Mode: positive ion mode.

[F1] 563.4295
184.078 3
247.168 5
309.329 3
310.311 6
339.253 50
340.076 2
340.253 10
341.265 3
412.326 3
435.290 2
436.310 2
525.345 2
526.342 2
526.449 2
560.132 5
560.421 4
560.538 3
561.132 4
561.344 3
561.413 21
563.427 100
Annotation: Likely formula C32H60O6 ([M+Na]+, ion C32H60NaO6+). A better scan would help confirm this. Eluted at 5.5 min.

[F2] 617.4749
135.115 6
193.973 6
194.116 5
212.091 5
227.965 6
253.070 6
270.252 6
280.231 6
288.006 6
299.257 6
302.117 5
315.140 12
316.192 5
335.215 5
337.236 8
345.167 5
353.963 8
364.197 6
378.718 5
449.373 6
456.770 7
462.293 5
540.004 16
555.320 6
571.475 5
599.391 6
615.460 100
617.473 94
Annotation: Best ion formula, uncertain: C36H66NaO6+. A better scan would help confirm this. Eluted at 5.7 min.

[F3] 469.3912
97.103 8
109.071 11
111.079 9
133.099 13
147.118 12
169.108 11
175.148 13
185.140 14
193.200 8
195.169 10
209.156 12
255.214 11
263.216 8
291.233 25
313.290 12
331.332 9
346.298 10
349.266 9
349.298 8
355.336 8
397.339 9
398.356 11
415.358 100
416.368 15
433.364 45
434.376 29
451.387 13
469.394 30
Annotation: Best ion formula, uncertain: C28H53O5+. A better scan would help confirm this. Eluted at 5.4 min.
Peak formulas, by exact mass: 97.103 C7H13+ | 111.079 C7H11O+ | 133.099 C10H13+ | 147.118 C11H15+ | 175.148 C13H19+ | 209.156 C13H21O2+ | 349.298 C19H41O5+ | 355.336 C26H43+ | 415.358 C28H47O2+ | 433.364 C28H49O3+ | 469.394 C28H53O5+ (precursor)

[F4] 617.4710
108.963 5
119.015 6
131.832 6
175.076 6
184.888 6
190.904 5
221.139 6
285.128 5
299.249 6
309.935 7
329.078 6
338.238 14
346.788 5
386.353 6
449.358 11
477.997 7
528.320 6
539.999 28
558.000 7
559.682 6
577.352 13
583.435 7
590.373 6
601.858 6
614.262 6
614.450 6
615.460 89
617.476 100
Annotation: Best ion formula, uncertain: C36H66NaO6+. A better scan would help confirm this. Eluted at 5.7 min.

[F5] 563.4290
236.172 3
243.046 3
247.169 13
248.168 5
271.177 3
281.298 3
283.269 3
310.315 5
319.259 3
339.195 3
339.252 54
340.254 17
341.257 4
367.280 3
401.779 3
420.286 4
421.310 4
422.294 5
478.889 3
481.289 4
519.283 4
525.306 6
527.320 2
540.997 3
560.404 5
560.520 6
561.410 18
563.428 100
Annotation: Likely formula C32H60O6 ([M+Na]+, ion C32H60NaO6+). A better scan would help confirm this. Eluted at 5.5 min.
Peak formulas, by exact mass: 319.259 C19H36NaO2+ | 367.280 C20H40NaO4+ | 563.428 C32H60NaO6+ (precursor)

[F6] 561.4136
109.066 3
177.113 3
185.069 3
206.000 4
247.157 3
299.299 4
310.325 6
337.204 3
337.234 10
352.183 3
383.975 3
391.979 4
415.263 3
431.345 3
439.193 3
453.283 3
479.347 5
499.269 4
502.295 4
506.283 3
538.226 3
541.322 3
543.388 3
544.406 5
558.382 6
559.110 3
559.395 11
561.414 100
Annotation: Best ion formula, uncertain: C32H58NaO6+. A better scan would help confirm this. Eluted at 5.4 min.

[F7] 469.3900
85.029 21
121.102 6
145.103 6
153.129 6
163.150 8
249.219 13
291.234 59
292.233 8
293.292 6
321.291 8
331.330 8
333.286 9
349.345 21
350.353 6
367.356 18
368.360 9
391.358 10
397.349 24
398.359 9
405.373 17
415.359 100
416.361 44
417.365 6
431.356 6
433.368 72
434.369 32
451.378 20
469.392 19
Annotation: Best ion formula, uncertain: C28H53O5+. Eluted at 5.4 min.
Peak formulas, by exact mass: 85.029 C4H5O2+ | 121.102 C9H13+ | 145.103 C11H13+ | 163.150 C12H19+ | 249.219 C17H29O+ | 349.345 C24H45O+ | 367.356 C24H47O2+ | 391.358 C26H47O2+ | 397.349 C28H45O+ | 405.373 C27H49O2+ | 415.359 C28H47O2+ | 433.368 C28H49O3+ | 451.378 C28H51O4+ | 469.392 C28H53O5+ (precursor)

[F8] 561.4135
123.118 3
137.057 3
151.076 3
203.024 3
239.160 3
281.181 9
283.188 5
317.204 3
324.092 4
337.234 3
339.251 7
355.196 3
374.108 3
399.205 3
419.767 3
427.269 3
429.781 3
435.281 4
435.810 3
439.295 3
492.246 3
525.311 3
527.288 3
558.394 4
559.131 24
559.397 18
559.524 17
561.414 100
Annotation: Best ion formula, uncertain: C32H58NaO6+. A better scan would help confirm this. Eluted at 5.4 min.

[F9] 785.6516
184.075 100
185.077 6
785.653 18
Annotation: Composition C45H90N2O6P+; not identified further. Eluted at 5.7 min.

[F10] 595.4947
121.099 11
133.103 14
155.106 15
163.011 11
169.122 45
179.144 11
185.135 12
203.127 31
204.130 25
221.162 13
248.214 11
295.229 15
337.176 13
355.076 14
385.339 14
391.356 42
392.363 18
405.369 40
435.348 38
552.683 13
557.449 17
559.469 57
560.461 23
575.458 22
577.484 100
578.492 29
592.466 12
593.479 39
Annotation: Best ion formula, uncertain: C36H67O6+. Eluted at 5.7 min.
Peak formulas, by exact mass: 121.099 C9H13+ | 155.106 C9H15O2+ | 169.122 C10H17O2+ | 179.144 C12H19O+ | 203.127 C10H19O4+ | 295.229 C18H31O3+ | 391.356 C26H47O2+ | 405.369 C27H49O2+ | 435.348 C27H47O4+ | 559.469 C36H63O4+ | 577.484 C36H65O5+

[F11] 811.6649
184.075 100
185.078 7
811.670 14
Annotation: A weak lead: SM 42:3;O2, C47H91N2O6P, [M+H]+. Eluted at 5.6 min.

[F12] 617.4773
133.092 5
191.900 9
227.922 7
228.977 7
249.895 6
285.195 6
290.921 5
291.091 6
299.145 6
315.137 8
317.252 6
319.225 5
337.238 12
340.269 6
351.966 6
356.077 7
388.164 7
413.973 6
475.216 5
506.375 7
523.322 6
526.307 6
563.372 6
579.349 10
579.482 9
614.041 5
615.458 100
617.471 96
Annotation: Best ion formula, uncertain: C36H66NaO6+. A better scan would help confirm this. Eluted at 5.7 min.

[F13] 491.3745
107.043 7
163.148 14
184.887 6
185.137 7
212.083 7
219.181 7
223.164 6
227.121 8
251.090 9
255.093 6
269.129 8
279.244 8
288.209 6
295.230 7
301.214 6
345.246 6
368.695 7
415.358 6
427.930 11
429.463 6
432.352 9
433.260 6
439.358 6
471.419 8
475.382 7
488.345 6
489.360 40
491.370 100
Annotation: Best ion formula, uncertain: C30H51O5+. A better scan would help confirm this. Eluted at 5.4 min.

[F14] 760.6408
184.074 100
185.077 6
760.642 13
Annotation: [M+H]+ of SM 38:1;O2, C43H87N2O6P. What was isolated is the M+1 isotope of that ion. Eluted at 5.6 min.

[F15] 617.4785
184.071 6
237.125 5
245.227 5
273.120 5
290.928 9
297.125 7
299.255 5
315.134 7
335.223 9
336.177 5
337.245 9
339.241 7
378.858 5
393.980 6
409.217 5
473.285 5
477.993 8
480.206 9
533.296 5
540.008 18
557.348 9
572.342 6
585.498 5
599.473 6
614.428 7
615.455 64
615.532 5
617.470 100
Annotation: Best ion formula, uncertain: C36H66NaO6+. A better scan would help confirm this. Eluted at 5.7 min.

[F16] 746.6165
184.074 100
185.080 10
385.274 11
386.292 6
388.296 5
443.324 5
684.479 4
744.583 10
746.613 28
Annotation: Best ion formula, uncertain: C41H85N3O6P+. Eluted at 5.6 min.

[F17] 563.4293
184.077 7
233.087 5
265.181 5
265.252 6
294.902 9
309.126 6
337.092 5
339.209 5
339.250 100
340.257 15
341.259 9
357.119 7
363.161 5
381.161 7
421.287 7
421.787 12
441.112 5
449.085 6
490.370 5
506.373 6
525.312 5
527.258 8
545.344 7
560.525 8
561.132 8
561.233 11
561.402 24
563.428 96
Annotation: Likely formula C32H60O6 ([M+Na]+, ion C32H60NaO6+). A better scan would help confirm this. Eluted at 5.5 min.
Peak formulas, by exact mass: 265.181 C16H25O3+ | 563.428 C32H60NaO6+ (precursor)

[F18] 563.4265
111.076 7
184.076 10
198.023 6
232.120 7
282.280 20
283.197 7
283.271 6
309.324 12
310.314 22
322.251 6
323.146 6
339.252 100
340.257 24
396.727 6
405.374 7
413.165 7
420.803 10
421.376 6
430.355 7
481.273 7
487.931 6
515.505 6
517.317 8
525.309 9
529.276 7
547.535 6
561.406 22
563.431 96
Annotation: Best ion formula, uncertain: C32H60NaO6+. A better scan would help confirm this. Eluted at 5.5 min.

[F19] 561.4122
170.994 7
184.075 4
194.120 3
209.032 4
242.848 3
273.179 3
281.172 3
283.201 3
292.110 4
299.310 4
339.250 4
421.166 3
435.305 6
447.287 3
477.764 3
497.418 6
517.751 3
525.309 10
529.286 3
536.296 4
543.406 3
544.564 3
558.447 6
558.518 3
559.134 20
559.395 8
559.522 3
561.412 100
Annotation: Best ion formula, uncertain: C32H58NaO6+. A better scan would help confirm this. Eluted at 5.4 min.

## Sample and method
Organism: Homo sapiens
Acquired on: maXis
Preparation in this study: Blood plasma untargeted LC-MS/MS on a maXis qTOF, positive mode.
Sample metadata: clinical group: before antibiotics; treatment: probe drugs (omeprazole, dextromethorphan, caffeine, midazolam); material: blood plasma; method: LC-MS/MS positive mode maXis; time: 000 min after dosing
Data set: INN - Drug Metabolism Blood
Accession: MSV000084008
